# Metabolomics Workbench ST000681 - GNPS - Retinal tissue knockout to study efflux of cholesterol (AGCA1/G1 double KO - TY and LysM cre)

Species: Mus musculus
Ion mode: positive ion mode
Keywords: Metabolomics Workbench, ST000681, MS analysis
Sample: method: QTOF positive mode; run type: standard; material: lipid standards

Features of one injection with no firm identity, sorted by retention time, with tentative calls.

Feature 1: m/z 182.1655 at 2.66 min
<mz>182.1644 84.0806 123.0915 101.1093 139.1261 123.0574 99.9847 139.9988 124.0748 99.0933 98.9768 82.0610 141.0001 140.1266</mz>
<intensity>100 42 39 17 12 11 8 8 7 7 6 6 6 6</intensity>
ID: Mass differences fit C3H9N to 123.0915. Likely formula C10H19N3 ([M+H]+, ion C10H20N3+).

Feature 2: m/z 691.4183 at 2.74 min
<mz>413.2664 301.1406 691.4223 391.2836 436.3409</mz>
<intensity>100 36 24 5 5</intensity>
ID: Best ion formula, uncertain: C40H60NaO8+. Estimated probability 0.78.

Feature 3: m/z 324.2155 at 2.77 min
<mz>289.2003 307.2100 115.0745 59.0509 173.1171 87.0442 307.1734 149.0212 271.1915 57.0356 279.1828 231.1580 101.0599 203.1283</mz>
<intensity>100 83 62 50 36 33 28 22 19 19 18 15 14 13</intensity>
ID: Low-mass fragments fit 101.0599 C5H9O2+, 87.0442 C4H7O2+.

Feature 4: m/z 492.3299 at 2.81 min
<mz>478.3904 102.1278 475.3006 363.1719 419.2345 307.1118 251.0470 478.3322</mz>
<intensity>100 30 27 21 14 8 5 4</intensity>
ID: Mass differences fit NH3 to 475.3006. Low-mass fragments fit 102.1278 C6H16N+.

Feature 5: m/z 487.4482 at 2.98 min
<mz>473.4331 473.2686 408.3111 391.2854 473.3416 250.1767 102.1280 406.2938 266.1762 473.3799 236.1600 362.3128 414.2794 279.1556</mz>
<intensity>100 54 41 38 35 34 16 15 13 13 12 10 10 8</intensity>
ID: Low-mass fragments fit 102.1280 C6H16N+.

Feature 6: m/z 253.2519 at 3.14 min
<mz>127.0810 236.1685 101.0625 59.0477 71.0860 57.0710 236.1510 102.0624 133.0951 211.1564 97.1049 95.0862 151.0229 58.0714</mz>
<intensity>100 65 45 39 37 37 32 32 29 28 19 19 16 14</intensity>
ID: Best ion formula, uncertain: C17H33O+. May be an in-source fragment. Much of the strong signal is not assigned to this ion.

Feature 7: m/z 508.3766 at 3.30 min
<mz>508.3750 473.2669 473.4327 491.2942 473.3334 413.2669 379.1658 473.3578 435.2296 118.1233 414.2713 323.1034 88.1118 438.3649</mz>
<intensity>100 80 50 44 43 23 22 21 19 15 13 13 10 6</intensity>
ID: Low-mass fragments fit 118.1233 C6H16NO+, 88.1118 C5H14N+.

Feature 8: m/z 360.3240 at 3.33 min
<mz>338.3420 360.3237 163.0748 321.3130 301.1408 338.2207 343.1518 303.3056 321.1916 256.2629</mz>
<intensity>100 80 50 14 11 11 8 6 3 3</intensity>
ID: Best ion formula, uncertain: C22H43NNaO+. Much of the strong signal is not assigned to this ion.

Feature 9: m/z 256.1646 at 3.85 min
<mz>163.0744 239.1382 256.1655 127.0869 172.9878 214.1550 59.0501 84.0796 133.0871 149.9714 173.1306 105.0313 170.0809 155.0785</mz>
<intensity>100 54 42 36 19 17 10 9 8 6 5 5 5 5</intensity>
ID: Mass differences fit NH3 to 239.1382. Best ion formula, uncertain: C12H22N3O3+. Estimated probability 0.87.

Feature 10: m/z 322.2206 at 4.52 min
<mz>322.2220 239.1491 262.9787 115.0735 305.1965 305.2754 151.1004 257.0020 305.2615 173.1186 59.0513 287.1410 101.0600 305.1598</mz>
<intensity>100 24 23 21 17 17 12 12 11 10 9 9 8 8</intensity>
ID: Low-mass fragments fit 101.0600 C5H9O2+.

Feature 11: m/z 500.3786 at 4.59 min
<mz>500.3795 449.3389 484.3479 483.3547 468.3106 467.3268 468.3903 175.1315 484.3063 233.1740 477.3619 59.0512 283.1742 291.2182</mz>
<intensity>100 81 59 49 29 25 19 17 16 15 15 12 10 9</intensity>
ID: Best ion formula, uncertain: C24H54NO9+. The call may need more than this one scan.

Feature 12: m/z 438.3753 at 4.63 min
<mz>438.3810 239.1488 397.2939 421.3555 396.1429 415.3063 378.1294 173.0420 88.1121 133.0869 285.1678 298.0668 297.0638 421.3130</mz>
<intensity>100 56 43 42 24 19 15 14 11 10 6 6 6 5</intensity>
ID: Low-mass fragments fit 88.1121 C5H14N+.

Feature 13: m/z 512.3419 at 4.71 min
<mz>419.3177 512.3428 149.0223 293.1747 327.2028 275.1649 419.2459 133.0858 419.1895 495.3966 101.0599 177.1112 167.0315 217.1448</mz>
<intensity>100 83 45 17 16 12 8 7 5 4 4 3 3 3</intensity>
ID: Tentative formulas, best first: C28H50NO5S+, score 0.22.

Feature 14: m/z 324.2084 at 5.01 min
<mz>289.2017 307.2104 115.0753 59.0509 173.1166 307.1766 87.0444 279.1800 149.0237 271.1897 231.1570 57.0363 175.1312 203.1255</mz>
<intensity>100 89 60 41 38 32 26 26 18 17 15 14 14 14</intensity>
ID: Low-mass fragments fit 115.0753 C6H11O2+, 87.0444 C4H7O2+.

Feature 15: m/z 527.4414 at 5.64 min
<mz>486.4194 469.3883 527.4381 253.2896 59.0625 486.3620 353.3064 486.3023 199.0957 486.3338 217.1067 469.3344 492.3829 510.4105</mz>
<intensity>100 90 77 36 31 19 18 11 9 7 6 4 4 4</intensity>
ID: Ion formula C30H59N2O5+; adduct and structure open. This ion alone may not settle the call.

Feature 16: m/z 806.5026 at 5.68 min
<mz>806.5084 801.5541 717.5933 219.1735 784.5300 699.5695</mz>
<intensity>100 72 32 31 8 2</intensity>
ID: Best ion formula, uncertain: C48H69N3NaO6+.

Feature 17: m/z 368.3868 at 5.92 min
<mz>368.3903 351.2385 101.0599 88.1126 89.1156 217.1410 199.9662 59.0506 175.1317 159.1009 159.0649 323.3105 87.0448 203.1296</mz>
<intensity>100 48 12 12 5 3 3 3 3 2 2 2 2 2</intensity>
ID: Low-mass fragments fit 101.0599 C5H9O2+, 88.1126 C5H14N+.

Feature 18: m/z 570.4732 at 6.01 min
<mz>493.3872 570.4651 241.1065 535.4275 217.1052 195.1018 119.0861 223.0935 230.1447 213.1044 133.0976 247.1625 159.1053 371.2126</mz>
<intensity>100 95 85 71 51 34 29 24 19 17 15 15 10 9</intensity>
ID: Best ion formula, uncertain: C33H64NO6+. Estimated probability 0.59.

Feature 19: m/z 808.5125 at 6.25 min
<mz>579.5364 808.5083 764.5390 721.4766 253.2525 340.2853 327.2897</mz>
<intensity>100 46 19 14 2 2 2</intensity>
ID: Best ion formula, uncertain: C42H76NNaO10P+. This ion alone may not settle the call. Estimated probability 0.51.

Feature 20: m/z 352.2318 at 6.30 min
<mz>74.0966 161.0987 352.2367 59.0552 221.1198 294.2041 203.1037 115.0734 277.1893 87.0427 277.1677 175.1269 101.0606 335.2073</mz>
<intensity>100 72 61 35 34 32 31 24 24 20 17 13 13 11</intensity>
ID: Low-mass fragments fit 74.0966 C4H12N+.

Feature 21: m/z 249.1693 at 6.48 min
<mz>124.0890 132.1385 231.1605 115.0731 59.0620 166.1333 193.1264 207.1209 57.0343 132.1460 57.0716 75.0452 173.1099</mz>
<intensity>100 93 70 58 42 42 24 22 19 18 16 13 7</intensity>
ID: Mass differences fit C3H6 to 207.1209. Low-mass fragments fit 166.1333 C9H16N3+, 132.1385 C7H18NO+, 57.0343 C3H5O+.

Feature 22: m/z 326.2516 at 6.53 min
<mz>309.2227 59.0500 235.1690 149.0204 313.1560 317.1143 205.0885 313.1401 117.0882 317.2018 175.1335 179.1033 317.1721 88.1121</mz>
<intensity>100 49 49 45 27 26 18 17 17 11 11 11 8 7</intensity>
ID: Low-mass fragments fit 88.1121 C5H14N+, 59.0500 C3H7O+.

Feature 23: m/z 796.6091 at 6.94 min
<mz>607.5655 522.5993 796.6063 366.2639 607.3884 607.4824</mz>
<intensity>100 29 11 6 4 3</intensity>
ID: Best ion formula, uncertain: C42H87NO10P+. Estimated probability 0.65.

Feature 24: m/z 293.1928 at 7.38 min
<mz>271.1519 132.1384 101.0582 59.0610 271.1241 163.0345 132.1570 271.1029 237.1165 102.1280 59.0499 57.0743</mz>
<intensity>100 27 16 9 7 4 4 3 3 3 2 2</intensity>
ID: Low-mass fragments fit 59.0610 C2H7N2+.

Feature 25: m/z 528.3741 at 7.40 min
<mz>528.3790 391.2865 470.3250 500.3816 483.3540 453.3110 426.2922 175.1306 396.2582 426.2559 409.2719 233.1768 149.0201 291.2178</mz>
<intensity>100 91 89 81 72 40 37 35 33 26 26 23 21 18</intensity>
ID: Not annotated.

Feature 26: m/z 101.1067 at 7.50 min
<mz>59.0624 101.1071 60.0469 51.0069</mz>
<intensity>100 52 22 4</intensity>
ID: Likely formula C5H12N2 ([M+H]+, ion C5H13N2+). Much of the strong signal is not assigned to this ion.

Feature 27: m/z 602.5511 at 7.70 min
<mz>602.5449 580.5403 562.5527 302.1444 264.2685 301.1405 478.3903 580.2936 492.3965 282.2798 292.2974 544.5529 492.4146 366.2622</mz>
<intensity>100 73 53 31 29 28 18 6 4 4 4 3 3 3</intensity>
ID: Ion formula C37H73NNaO3+; adduct and structure open. This ion alone may not settle the call.

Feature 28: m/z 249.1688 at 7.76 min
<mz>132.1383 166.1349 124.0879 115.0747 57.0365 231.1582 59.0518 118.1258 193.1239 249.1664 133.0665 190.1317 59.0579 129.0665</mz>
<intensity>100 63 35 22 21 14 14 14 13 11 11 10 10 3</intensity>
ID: Mass differences fit H2O to 231.1582. Low-mass fragments fit 132.1383 C7H18NO+.

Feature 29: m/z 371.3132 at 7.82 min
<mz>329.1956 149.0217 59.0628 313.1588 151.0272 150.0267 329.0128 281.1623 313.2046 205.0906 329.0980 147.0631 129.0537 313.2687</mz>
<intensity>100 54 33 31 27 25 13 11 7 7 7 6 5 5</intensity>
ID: Best ion formula, uncertain: C22H43O4+. The call may need more than this one scan. Much of the strong signal is not assigned to this ion.
